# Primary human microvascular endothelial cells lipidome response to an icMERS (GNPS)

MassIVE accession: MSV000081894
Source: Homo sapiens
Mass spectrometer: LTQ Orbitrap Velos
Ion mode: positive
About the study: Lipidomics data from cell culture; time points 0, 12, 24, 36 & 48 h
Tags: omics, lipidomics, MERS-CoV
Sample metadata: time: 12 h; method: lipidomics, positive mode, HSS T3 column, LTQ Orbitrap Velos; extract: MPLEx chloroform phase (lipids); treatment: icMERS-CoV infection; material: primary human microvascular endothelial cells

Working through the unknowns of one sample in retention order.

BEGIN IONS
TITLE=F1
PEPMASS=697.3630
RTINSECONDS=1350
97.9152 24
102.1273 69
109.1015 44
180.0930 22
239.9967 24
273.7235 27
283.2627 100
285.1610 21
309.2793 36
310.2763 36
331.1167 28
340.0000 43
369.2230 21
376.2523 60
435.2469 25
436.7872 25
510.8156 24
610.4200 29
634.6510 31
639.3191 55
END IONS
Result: By mass alone: 109.1015 C8H13+, 102.1273 C6H16N+. No confident formula. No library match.

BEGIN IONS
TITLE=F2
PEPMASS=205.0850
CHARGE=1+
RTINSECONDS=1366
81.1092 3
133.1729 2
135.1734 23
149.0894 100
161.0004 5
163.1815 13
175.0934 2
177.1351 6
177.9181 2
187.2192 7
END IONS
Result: Ion formula probably C12H13O3+. Much of the strong signal is not assigned to this ion.

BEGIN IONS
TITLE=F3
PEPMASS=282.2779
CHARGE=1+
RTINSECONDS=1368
95.0849 8 C7H11+
97.1006 12 C7H13+
100.0751 5 C5H10NO+
109.1008 6 C8H13+
111.0800 4 C7H11O+
111.1164 9 C8H15+
114.0909 9 C6H12NO+
121.1007 6 C9H13+
123.1165 4 C9H15+
125.0957 4 C8H13O+
128.1066 8 C7H14NO+
135.1165 11 C10H15+
139.1113 4 C9H15O+
142.1222 6 C8H16NO+
149.1320 9 C11H17+
156.1378 5 C9H18NO+
163.1477 6
170.1537 4 C10H20NO+
177.1635 5
247.2414 30 C18H31+ loss of H2O + NH3
265.2517 28 C18H33O+ loss of NH3
282.2784 100 C18H36NO+ (precursor)
END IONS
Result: Tentatively the lipid FA 18:1 amide (C18H35NO, [M+H]+). (p = 0.61)

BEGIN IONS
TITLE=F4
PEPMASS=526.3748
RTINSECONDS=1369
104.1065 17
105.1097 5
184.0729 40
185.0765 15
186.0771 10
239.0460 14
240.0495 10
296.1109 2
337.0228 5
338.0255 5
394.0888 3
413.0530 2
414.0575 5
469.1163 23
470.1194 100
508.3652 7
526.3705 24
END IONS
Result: Ion formula probably C26H55NO7P+. The selected precursor is its M+2 isotope peak.

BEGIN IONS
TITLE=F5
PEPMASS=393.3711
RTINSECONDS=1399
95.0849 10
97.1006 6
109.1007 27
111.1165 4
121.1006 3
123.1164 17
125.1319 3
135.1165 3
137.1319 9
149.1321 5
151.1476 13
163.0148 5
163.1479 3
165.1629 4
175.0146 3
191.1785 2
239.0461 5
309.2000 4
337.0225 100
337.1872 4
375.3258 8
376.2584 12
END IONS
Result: Ion formula probably C26H49O2+. A better scan would help confirm this.

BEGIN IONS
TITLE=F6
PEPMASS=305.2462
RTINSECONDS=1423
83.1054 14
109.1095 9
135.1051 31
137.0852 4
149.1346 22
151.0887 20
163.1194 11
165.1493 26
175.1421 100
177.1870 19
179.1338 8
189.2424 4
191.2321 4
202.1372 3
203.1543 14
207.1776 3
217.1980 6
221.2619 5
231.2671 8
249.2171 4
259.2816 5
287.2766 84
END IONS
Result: Composition C20H33O2+; not identified further. A better scan would help confirm this. Much of the strong signal is not assigned to this ion.

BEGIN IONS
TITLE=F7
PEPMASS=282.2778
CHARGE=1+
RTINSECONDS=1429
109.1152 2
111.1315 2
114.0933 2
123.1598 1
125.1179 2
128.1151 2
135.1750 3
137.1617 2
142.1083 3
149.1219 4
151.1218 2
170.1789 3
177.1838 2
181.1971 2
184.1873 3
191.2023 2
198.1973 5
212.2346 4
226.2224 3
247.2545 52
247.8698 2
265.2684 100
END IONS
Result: Composition C18H36NO+; not identified further. A better scan would help confirm this. Much of the strong signal is not assigned to this ion.

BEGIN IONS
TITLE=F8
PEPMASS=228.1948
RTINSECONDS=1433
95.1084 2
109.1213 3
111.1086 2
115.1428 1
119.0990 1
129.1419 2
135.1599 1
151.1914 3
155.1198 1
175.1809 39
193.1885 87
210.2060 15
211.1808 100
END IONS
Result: Composition C13H26NO2+; not identified further. A better scan would help confirm this. Much of the strong signal is not assigned to this ion.

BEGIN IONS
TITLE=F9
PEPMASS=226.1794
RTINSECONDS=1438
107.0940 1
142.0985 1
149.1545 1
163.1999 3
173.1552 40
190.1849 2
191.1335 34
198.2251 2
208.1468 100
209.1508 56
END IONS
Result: Composition C13H24NO2+; not identified further. A better scan would help confirm this.

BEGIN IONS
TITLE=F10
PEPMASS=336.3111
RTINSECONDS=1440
95.0849 6 C7H11+
97.1007 3 C7H13+
109.1008 5 C8H13+
111.1164 2 C8H15+
112.0613 52
114.0910 2
121.1007 3 C9H13+
123.1165 5 C9H15+
128.1066 2
133.1006 2
135.1164 3 C10H15+
137.1324 2
142.1220 2
147.1167 2
149.1322 2
151.1474 2
163.1481 2
175.1478 2
224.1863 56 C11H22N5+
301.2878 10
319.2985 16
336.3104 100 C19H38N5+ (precursor)
END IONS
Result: [M+H]+ of C19H37N5; best candidate, uncertain: CC(C)(C)CC(C)(C)Nc1ncnc(NC(C)(C)CC(C)(C)C)n1. Likely class: Triazines. (p = 0.52).
Chance of each structure for C19H37N5 [M+H]+: CC(C)(C)CC(C)(C)Nc1ncnc(NC(C)(C)CC(C)(C)C)n1 (52%); 2-N,4-N-bis(2-ethylhexyl)-1,3,5-triazine-2,4-diamine, CCCCC(CC)CNc1ncnc(NCC(CC)CCCC)n1 (6%); CCC(C)(C)C(C)(C)Nc1ncnc(NC(C)(C)C(C)(C)CC)n1 (4%); something else (38%)

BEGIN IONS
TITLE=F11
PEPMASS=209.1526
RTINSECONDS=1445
93.0693 2 C7H9+
95.0849 9 C7H11+
97.0644 2 C6H9O+
100.1116 4
107.0850 5 C8H11+
109.1006 3 C8H13+
111.0799 1 C7H11O+ loss of C6H10O
121.1006 2 C9H13+ loss of C4H8O2
131.0851 2 C10H11+ loss of C3H10O2
133.1006 2 C10H13+ loss of C3H8O2
135.0800 1 C9H11O+ loss of C4H10O
139.1226 2
147.1165 2 C11H15+ loss of C2H6O2
149.0230 5
149.0955 1 C10H13O+ loss of C3H8O
149.1320 7 C11H17+ loss of C2H4O2
163.1476 5 C12H19+ loss of CH2O2
166.1223 2
173.1320 12 C13H17+ loss of 2 H2O
182.1900 3
191.1425 13 C13H19O+ loss of H2O
209.1531 100 C13H21O2+ (precursor)
END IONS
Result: Likely formula C13H20O2 ([M+H]+, ion C13H21O2+). (p = 0.75)

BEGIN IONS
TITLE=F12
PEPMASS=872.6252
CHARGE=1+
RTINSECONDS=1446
133.0855 10 C6H13O3+
171.1376 17 C10H19O2+
177.1115 2
184.0728 1
199.1684 2
227.2000 18 C14H27O2+
309.2776 100 C20H37O2+
335.2922 1
353.3038 2
END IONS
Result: Likely formula C44H86O15 ([M+NH4]+, ion C44H90NO15+). (p = 0.78).
Chance of each structure for C44H86O15 [M+NH4]+: CCCCCCCCC=CCCCCCCCC(=O)OCCOCCOCCOCCOCCOCCOCCOCCOCCOCCOCCOCCOCCO (in silico) (16%); something else (84%)

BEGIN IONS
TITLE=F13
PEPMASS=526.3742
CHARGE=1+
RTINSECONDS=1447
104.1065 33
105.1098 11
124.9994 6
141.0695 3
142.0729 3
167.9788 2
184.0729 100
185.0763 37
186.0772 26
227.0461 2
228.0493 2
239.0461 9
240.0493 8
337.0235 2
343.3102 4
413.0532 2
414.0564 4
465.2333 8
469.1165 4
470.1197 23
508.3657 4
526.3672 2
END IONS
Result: Ion formula probably C26H55NO7P+. The selected precursor is its M+2 isotope peak. (p = 0.62)

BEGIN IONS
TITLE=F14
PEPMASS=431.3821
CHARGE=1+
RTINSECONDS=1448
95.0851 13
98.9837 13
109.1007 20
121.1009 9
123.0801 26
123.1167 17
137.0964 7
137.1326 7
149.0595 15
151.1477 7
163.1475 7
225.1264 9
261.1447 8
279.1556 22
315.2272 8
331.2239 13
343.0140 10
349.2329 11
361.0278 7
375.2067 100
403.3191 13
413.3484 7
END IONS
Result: By mass alone: 163.1475 C12H19+, 151.1477 C11H19+, 137.1326 C10H17+, 137.0964 C9H13O+, 123.1167 C9H15+, 123.0801 C8H11O+, 121.1009 C9H13+, 109.1007 C8H13+, 95.0851 C7H11+. No confident formula. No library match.

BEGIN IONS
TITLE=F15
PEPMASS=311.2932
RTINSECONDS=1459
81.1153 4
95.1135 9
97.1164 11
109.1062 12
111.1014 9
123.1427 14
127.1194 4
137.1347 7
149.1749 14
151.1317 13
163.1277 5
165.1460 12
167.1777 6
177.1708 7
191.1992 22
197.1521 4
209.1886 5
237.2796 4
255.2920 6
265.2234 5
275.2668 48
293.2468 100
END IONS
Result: Ion formula probably C20H39O2+. Much of the strong signal is not assigned to this ion.

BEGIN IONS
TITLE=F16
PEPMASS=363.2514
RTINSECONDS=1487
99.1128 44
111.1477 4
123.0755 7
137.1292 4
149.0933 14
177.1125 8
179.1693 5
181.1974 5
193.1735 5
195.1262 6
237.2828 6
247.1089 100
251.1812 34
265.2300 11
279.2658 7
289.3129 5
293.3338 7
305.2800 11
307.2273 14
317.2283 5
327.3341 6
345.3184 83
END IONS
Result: Ion formula probably C22H35O4+.

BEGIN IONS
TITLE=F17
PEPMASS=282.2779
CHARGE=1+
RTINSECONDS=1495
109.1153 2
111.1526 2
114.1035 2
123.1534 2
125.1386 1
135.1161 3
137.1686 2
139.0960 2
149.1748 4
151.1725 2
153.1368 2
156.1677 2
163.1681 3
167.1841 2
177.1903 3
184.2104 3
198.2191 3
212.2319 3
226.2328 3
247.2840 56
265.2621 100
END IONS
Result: Composition C18H36NO+; not identified further. A better scan would help confirm this. Much of the strong signal is not assigned to this ion.

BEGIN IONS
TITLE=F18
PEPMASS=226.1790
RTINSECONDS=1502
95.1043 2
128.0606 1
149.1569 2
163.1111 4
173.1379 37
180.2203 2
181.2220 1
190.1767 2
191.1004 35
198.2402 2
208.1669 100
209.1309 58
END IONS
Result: Composition C13H24NO2+; not identified further. A better scan would help confirm this. Much of the strong signal is not assigned to this ion.

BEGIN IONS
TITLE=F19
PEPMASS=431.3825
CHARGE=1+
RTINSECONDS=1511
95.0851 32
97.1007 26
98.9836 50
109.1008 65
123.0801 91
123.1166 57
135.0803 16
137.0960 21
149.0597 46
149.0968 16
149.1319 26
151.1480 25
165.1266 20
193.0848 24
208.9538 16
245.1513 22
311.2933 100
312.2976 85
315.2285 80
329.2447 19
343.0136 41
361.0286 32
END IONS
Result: By mass alone: 151.1480 C11H19+, 149.1319 C11H17+, 137.0960 C9H13O+, 135.0803 C9H11O+, 123.1166 C9H15+, 123.0801 C8H11O+, 109.1008 C8H13+, 97.1007 C7H13+, 95.0851 C7H11+. No confident formula. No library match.

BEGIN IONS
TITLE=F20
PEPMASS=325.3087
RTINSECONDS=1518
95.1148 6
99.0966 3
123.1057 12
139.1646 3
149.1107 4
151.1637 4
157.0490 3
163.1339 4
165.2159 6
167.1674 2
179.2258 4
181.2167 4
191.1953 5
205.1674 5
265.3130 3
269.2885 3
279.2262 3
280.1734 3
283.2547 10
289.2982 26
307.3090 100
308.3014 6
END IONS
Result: Composition C21H41O2+; not identified further. A better scan would help confirm this. Much of the strong signal is not assigned to this ion.

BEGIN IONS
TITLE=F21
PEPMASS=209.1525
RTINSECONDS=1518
93.0693 1 C7H9+
95.0850 8 C7H11+
97.0644 1 C6H9O+
100.1116 3
107.0851 4 C8H11+
109.1009 2 C8H13+
121.1008 2 C9H13+ loss of C4H8O2
131.0853 2 C10H11+ loss of C3H10O2
133.1007 1 C10H13+ loss of C3H8O2
135.0801 2 C9H11O+ loss of C4H10O
139.1229 2
147.1164 2 C11H15+ loss of C2H6O2
149.0229 5
149.0954 1 C10H13O+ loss of C3H8O
149.1322 6 C11H17+ loss of C2H4O2
153.0905 1 C9H13O2+ loss of C4H8
163.1476 4 C12H19+ loss of CH2O2
166.1221 1
173.1321 11 C13H17+ loss of 2 H2O
182.1897 3
191.1425 11 C13H19O+ loss of H2O
209.1527 100 C13H21O2+ (precursor)
END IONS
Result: Likely formula C13H20O2 ([M+H]+, ion C13H21O2+). (p = 0.75)

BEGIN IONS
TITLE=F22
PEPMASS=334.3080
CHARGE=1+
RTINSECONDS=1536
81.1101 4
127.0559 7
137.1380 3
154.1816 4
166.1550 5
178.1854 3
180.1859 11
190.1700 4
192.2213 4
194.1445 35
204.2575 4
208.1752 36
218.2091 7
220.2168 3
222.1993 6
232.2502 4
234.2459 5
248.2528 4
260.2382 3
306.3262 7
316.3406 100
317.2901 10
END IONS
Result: Composition C22H40NO+; not identified further. A better scan would help confirm this. Much of the strong signal is not assigned to this ion.
